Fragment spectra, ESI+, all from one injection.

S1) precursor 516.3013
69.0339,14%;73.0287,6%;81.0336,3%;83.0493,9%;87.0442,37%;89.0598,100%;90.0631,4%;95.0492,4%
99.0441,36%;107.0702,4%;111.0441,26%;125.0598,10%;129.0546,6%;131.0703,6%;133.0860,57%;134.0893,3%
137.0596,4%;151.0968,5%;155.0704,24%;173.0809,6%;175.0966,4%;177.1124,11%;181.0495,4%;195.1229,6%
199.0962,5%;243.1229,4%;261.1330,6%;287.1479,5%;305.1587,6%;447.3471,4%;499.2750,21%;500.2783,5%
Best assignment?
Ion formula probably C22H46NO12+. tR 117 s.
Possible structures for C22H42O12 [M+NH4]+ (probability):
- OCCOCCOCCOCCOC1COC2C(OCCOCCOCCOCCO)COC12: 0.28
- O=C(CCCCC(=O)OCCOCCOCCOCCO)OCCOCCOCCOCCO: 0.06
- OCCOCCOCCOCCOCCOC1COC2C(OCCOCCOCCO)COC12 (in silico): 0.03
- other: 0.63
Annotated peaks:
- m/z 69.0339 C4H5O+
- m/z 73.0287 C3H5O2+
- m/z 83.0493 C5H7O+
- m/z 87.0442 C4H7O2+
- m/z 89.0598 C4H9O2+
- m/z 95.0492 C6H7O+
- m/z 99.0441 C5H7O2+
- m/z 111.0441 C6H7O2+
- m/z 125.0598 C7H9O2+
- m/z 129.0546 C6H9O3+
- m/z 131.0703 C6H11O3+
- m/z 133.0860 C6H13O3+
- m/z 151.0968 C6H15O4+
- m/z 155.0704 C8H11O3+
- m/z 173.0809 C8H13O4+
- m/z 175.0966 C8H15O4+
- m/z 177.1124 C8H17O4+
- m/z 195.1229 C8H19O5+
- m/z 199.0962 C10H15O4+
- m/z 261.1330 C12H21O6+
- m/z 499.2750 C22H43O12+ (NH3 lost)

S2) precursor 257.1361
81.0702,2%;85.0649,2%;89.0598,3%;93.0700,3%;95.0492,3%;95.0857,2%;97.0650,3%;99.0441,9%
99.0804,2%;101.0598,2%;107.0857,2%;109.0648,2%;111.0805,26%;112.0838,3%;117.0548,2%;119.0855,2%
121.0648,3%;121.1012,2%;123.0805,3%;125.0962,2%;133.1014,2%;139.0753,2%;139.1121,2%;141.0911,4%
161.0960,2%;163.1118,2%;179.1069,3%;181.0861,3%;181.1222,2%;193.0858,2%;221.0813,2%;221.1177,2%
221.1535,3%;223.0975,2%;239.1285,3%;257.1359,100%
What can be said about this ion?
C11H22NaO5+; most likely C11H22O5 as [M+Na]+. No structure assigned. This ion alone may not settle the call. tR 120 s.
Annotated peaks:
- m/z 81.0702 C6H9+
- m/z 85.0649 C5H9O+
- m/z 89.0598 C4H9O2+
- m/z 93.0700 C7H9+
- m/z 95.0492 C6H7O+
- m/z 95.0857 C7H11+
- m/z 97.0650 C6H9O+
- m/z 99.0441 C5H7O2+
- m/z 99.0804 C6H11O+
- m/z 101.0598 C5H9O2+
- m/z 107.0857 C8H11+
- m/z 109.0648 C7H9O+
- m/z 111.0805 C7H11O+
- m/z 117.0548 C5H9O3+
- m/z 119.0855 C9H11+
- m/z 121.0648 C8H9O+
- m/z 121.1012 C9H13+
- m/z 123.0805 C8H11O+
- m/z 125.0962 C8H13O+
- m/z 133.1014 C10H13+
- m/z 139.0753 C8H11O2+
- m/z 139.1121 C9H15O+
- m/z 141.0911 C8H13O2+
- m/z 161.0960 C11H13O+ (H9NaO4 lost)
- m/z 163.1118 C11H15O+ (H7NaO4 lost)
- m/z 179.1069 C11H15O2+ (H7NaO3 lost)
- m/z 181.1222 C11H17O2+ (H5NaO3 lost)
- m/z 257.1359 C11H22NaO5+ (precursor)

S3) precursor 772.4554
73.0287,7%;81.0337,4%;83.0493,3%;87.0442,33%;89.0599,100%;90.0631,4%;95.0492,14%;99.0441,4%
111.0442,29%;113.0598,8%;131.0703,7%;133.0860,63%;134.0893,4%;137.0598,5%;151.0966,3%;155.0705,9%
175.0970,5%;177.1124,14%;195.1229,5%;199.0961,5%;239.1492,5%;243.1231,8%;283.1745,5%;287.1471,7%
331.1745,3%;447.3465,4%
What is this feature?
Low-mass fragments fit 89.0599 C4H9O2+, 87.0442 C4H7O2+, 73.0287 C3H5O2+. Possible markers: 89.0599 (polyethylene glycol unit). tR 119 s.

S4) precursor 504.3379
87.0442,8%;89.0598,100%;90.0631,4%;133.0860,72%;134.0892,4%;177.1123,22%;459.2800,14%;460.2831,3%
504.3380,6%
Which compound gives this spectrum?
[M+NH4]+ of C22H46O11; best candidate, uncertain: CCOCCOCCOCCOCCOCCOCCOCCOCCOCCOCCO. Class: Organooxygen compounds. tR 118 s.
Possible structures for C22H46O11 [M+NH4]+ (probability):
- CCOCCOCCOCCOCCOCCOCCOCCOCCOCCOCCO: 0.64
- OCCOCCOCCOCCOCCCCOCCOCCOCCOCCOCCO: 0.03
- other: 0.33
Annotated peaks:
- m/z 87.0442 C4H7O2+
- m/z 89.0598 C4H9O2+
- m/z 133.0860 C6H13O3+
- m/z 177.1123 C8H17O4+
- m/z 459.2800 C20H43O11+ (C2H7N lost)
- m/z 504.3380 C22H50NO11+ (precursor)

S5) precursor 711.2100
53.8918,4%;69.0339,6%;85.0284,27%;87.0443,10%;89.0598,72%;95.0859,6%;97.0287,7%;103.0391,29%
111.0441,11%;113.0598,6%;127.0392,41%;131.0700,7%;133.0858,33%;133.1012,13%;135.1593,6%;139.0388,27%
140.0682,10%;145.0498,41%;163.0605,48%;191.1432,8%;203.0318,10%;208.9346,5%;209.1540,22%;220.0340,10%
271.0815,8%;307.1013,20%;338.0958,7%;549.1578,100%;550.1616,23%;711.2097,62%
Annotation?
C30H40NaO18+; most likely C30H40O18 as [M+Na]+. No structure assigned. A better scan would help confirm this. tR 122 s.
Possible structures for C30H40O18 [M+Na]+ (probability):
- COc1cc(C(=O)OCC2OC(Oc3c(OC)cc(CO)cc3OC)C(O)C(O)C2O)cc(OC)c1OC1OC(CO)C(O)C(O)C1O (in silico): 0.08
- COc1cc(OC2OC(COC(=O)c3cc(OC)c(OC4OC(CO)C(O)C(O)C4O)c(OC)c3)C(O)C(O)C2O)cc(OC)c1OC (in silico): 0.07
- other: 0.85
Annotated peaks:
- m/z 69.0339 C4H5O+
- m/z 85.0284 C4H5O2+
- m/z 87.0443 C4H7O2+
- m/z 89.0598 C4H9O2+
- m/z 95.0859 C7H11+
- m/z 97.0287 C5H5O2+
- m/z 103.0391 C4H7O3+
- m/z 111.0441 C6H7O2+
- m/z 113.0598 C6H9O2+
- m/z 127.0392 C6H7O3+
- m/z 131.0700 C6H11O3+
- m/z 133.0858 C6H13O3+
- m/z 133.1012 C10H13+
- m/z 139.0388 C7H7O3+
- m/z 145.0498 C6H9O4+
- m/z 163.0605 C6H11O5+
- m/z 191.1432 C13H19O+
- m/z 203.0318 C9H8NaO4+
- m/z 209.1540 C13H21O2+
- m/z 271.0815 C12H15O7+
- m/z 549.1578 C24H30NaO13+
- m/z 711.2097 C30H40NaO18+ (precursor)

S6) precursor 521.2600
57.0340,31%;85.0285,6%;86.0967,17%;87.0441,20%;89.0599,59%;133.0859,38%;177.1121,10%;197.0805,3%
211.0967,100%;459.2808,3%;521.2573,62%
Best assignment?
Low-mass fragments fit 89.0599 C4H9O2+, 87.0441 C4H7O2+, 86.0967 C5H12N+, 85.0285 C4H5O2+, 57.0340 C3H5O+. Possible markers: 89.0599 (polyethylene glycol unit), 86.0967 (leucine or isoleucine immonium). tR 118 s.

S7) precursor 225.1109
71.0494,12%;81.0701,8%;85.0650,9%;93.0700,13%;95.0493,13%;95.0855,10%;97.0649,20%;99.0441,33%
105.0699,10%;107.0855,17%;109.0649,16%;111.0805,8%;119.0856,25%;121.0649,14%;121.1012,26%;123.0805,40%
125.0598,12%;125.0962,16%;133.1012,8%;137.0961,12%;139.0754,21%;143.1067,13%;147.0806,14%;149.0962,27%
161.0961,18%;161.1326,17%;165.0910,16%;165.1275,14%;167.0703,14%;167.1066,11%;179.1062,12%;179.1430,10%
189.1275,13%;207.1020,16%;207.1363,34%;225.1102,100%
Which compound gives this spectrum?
Neutral losses: CH2O2 to 179.1062, C2H4O2 to 165.0910, CH2O2 + H2O to 161.0961. Low-mass fragments fit 133.1012 C10H13+, 121.1012 C9H13+, 119.0856 C9H11+, 107.0855 C8H11+, 105.0699 C8H9+, 95.0855 C7H11+, 93.0700 C7H9+, 81.0701 C6H9+. tR 118 s.

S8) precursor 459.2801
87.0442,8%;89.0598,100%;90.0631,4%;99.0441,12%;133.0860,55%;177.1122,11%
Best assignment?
Likely decaethylene glycol, OCCOCCOCCOCCOCCOCCOCCOCCOCCOCCO (C20H42O11, [M+H]+). Class: Organooxygen compounds. tR 119 s.
Possible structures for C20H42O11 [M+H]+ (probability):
- decaethylene glycol, OCCOCCOCCOCCOCCOCCOCCOCCOCCOCCO: 0.77
- other: 0.23
Annotated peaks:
- m/z 87.0442 C4H7O2+
- m/z 89.0598 C4H9O2+ (piece *CCOCCO)
- m/z 99.0441 C5H7O2+
- m/z 133.0860 C6H13O3+ (piece *CCOCCOCCO)
- m/z 177.1122 C8H17O4+ (piece *CCOCCOCCOCCO)

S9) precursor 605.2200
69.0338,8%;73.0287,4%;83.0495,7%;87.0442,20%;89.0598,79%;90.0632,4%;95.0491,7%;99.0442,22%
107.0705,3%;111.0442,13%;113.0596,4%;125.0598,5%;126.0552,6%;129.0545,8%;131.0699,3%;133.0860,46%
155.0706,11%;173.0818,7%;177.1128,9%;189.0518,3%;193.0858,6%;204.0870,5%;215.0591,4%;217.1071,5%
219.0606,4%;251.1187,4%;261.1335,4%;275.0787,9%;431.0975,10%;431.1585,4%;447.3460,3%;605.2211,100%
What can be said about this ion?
Tentatively Lyoniresinol 9'-glucoside, COc1cc(C2c3c(cc(OC)c(O)c3OC)CC(CO)C2COC2OC(CO)C(O)C(O)C2O)cc(OC)c1O or a related isomer (C28H38O13, [M+Na]+). A better scan would help confirm this. tR 121 s.
Possible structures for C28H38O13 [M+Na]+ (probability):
- Lyoniresinol 9'-glucoside, COc1cc(C2c3c(cc(OC)c(O)c3OC)CC(CO)C2COC2OC(CO)C(O)C(O)C2O)cc(OC)c1O: 0.23
- Lyoniresinol 9-glucoside, COc1cc(C2c3c(cc(OC)c(O)c3OC)CC(COC3OC(CO)C(O)C(O)C3O)C2CO)cc(OC)c1O: 0.04
- COc1cc(C2c3c(cc(OC)c(O)c3OC)CC(CO)C2C2(OC)OC(CO)C(O)C(O)C2O)cc(OC)c1O: 0.03
- other: 0.70
Annotated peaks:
- m/z 69.0338 C4H5O+
- m/z 73.0287 C3H5O2+
- m/z 83.0495 C5H7O+
- m/z 87.0442 C4H7O2+
- m/z 89.0598 C4H9O2+
- m/z 95.0491 C6H7O+
- m/z 99.0442 C5H7O2+
- m/z 107.0705 C4H11O3+
- m/z 111.0442 C6H7O2+
- m/z 113.0596 C6H9O2+
- m/z 125.0598 C7H9O2+
- m/z 129.0545 C6H9O3+
- m/z 131.0699 C6H11O3+
- m/z 133.0860 C6H13O3+
- m/z 155.0706 C8H11O3+
- m/z 173.0818 C8H13O4+
- m/z 177.1128 C8H17O4+
- m/z 193.0858 C11H13O3+
- m/z 217.1071 C10H17O5+
- m/z 261.1335 C12H21O6+
- m/z 431.0975 C19H20NaO10+
- m/z 605.2211 C28H38NaO13+ (precursor)

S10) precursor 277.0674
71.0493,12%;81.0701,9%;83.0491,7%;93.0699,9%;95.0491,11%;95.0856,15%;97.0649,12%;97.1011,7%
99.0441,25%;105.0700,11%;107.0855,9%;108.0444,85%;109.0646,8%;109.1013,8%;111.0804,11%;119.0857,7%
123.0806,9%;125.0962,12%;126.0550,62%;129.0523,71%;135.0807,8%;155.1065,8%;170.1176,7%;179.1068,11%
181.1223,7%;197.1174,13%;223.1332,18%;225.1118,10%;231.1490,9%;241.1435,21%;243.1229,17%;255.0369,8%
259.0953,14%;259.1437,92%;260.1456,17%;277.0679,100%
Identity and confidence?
Composition C12H14NaO6+; not identified further. A better scan would help confirm this. tR 123 s.

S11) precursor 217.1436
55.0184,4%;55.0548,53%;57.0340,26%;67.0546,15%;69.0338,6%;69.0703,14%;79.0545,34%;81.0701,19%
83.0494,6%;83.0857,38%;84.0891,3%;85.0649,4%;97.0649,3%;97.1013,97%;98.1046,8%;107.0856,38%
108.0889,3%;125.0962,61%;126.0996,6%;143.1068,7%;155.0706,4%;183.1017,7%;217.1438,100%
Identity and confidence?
Tentatively the lipid MG 8:0;O (C11H22O5, [M+H-H2O]+). tR 121 s.
Annotated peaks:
- m/z 55.0548 C4H7+
- m/z 57.0340 C3H5O+
- m/z 67.0546 C5H7+
- m/z 69.0338 C4H5O+
- m/z 69.0703 C5H9+
- m/z 79.0545 C6H7+
- m/z 81.0701 C6H9+
- m/z 83.0494 C5H7O+
- m/z 83.0857 C6H11+
- m/z 85.0649 C5H9O+
- m/z 97.1013 C7H13+
- m/z 107.0856 C8H11+
- m/z 125.0962 C8H13O+ (C3H8O3 lost)
- m/z 143.1068 C8H15O2+ (C3H6O2 lost)
- m/z 183.1017 C10H15O3+ (CH6O lost)
- m/z 217.1438 C11H21O4+ (precursor)

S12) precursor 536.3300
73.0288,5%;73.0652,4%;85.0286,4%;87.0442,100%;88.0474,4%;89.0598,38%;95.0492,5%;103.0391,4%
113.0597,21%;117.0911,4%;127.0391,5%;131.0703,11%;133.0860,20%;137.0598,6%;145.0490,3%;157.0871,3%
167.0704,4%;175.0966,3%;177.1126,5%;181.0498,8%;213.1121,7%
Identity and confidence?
C22H50NO13+; most likely C22H46O13 as [M+NH4]+. No structure assigned. tR 118 s.
Annotated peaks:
- m/z 73.0288 C3H5O2+
- m/z 73.0652 C4H9O+
- m/z 85.0286 C4H5O2+
- m/z 87.0442 C4H7O2+
- m/z 89.0598 C4H9O2+
- m/z 95.0492 C6H7O+
- m/z 113.0597 C6H9O2+
- m/z 117.0911 C6H13O2+
- m/z 127.0391 C6H7O3+
- m/z 131.0703 C6H11O3+
- m/z 133.0860 C6H13O3+
- m/z 137.0598 C8H9O2+
- m/z 177.1126 C8H17O4+
- m/z 181.0498 C9H9O4+
- m/z 213.1121 C11H17O4+

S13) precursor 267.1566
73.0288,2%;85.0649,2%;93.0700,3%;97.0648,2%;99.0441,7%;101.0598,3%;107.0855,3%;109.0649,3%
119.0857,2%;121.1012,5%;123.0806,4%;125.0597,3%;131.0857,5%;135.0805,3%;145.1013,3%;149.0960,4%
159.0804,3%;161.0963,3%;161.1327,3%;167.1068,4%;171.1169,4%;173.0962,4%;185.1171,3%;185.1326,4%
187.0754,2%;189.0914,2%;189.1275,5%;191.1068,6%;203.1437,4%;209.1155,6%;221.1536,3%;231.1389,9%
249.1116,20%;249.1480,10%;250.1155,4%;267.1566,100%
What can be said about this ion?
Ion formula probably C13H24NaO4+. A better scan would help confirm this. tR 123 s.
Annotated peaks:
- m/z 73.0288 C3H5O2+
- m/z 85.0649 C5H9O+
- m/z 93.0700 C7H9+
- m/z 97.0648 C6H9O+
- m/z 99.0441 C5H7O2+
- m/z 101.0598 C5H9O2+
- m/z 107.0855 C8H11+
- m/z 109.0649 C7H9O+
- m/z 119.0857 C9H11+
- m/z 121.1012 C9H13+
- m/z 123.0806 C8H11O+
- m/z 125.0597 C7H9O2+
- m/z 131.0857 C10H11+
- m/z 135.0805 C9H11O+
- m/z 145.1013 C11H13+
- m/z 149.0960 C10H13O+
- m/z 161.0963 C11H13O+
- m/z 161.1327 C12H17+
- m/z 167.1068 C10H15O2+
- m/z 171.1169 C13H15+ (H9NaO4 lost)
- m/z 185.1171 C10H17O3+ (C3H7NaO lost)
- m/z 189.1275 C13H17O+ (H7NaO3 lost)
- m/z 209.1155 C10H18NaO3+ (C3H6O lost)
- m/z 267.1566 C13H24NaO4+ (precursor)

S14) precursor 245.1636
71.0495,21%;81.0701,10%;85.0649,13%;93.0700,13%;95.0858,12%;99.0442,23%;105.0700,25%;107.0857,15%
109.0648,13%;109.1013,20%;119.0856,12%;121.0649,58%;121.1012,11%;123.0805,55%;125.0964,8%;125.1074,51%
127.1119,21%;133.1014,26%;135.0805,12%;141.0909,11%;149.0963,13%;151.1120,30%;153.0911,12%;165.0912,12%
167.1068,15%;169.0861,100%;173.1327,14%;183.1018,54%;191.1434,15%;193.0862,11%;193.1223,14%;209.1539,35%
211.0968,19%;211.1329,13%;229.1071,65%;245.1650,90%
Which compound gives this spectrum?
Ion formula probably C15H21N2O+. A better scan would help confirm this. tR 120 s.
Annotated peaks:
- m/z 71.0495 C4H7O+
- m/z 81.0701 C6H9+
- m/z 85.0649 C5H9O+
- m/z 93.0700 C7H9+
- m/z 95.0858 C7H11+
- m/z 105.0700 C8H9+
- m/z 107.0857 C8H11+
- m/z 109.0648 C7H9O+
- m/z 109.1013 C8H13+
- m/z 119.0856 C9H11+
- m/z 121.0649 C8H9O+
- m/z 121.1012 C9H13+
- m/z 123.0805 C8H11O+
- m/z 125.0964 C8H13O+
- m/z 125.1074 C7H13N2+
- m/z 127.1119 C8H15O+
- m/z 133.1014 C10H13+
- m/z 135.0805 C9H11O+
- m/z 149.0963 C10H13O+ (C5H8N2 lost)
- m/z 151.1120 C10H15O+ (C5H6N2 lost)
- m/z 173.1327 C13H17+ (C2H4N2O lost)
- m/z 191.1434 C13H19O+ (C2H2N2 lost)
- m/z 245.1650 C15H21N2O+ (precursor)

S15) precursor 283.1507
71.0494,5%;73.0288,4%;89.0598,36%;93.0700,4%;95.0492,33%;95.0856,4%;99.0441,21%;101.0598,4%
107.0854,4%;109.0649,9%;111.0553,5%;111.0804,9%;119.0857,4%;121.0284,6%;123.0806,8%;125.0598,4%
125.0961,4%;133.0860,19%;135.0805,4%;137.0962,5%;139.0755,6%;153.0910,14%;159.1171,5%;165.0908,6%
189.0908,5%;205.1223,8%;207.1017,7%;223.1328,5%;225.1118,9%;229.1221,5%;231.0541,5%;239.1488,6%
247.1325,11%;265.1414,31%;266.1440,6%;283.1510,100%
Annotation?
C13H24NaO5+; most likely C13H24O5 as [M+Na]+. No structure assigned. A better scan would help confirm this. tR 122 s.
Annotated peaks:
- m/z 71.0494 C4H7O+
- m/z 73.0288 C3H5O2+
- m/z 89.0598 C4H9O2+
- m/z 93.0700 C7H9+
- m/z 95.0492 C6H7O+
- m/z 95.0856 C7H11+
- m/z 99.0441 C5H7O2+
- m/z 101.0598 C5H9O2+
- m/z 107.0854 C8H11+
- m/z 109.0649 C7H9O+
- m/z 111.0804 C7H11O+
- m/z 119.0857 C9H11+
- m/z 121.0284 C7H5O2+
- m/z 123.0806 C8H11O+
- m/z 125.0598 C7H9O2+
- m/z 125.0961 C8H13O+
- m/z 133.0860 C6H13O3+
- m/z 135.0805 C9H11O+
- m/z 137.0962 C9H13O+
- m/z 139.0755 C8H11O2+
- m/z 153.0910 C9H13O2+
- m/z 159.1171 C12H15+
- m/z 165.0908 C10H13O2+
- m/z 205.1223 C13H17O2+ (H7NaO3 lost)
- m/z 223.1328 C13H19O3+ (H5NaO2 lost)
- m/z 265.1414 C13H22NaO4+ (H2O lost)
- m/z 283.1510 C13H24NaO5+ (precursor)

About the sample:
Source: Homo sapiens
Mass spectrometer: Q Exactive
Study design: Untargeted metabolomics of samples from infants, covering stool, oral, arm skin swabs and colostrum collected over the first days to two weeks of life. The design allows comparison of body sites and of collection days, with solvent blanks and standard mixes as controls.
Extract: ethanol-water (9:1)
Method: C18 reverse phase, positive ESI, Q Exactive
Material: feces
Time: day 6
Accession: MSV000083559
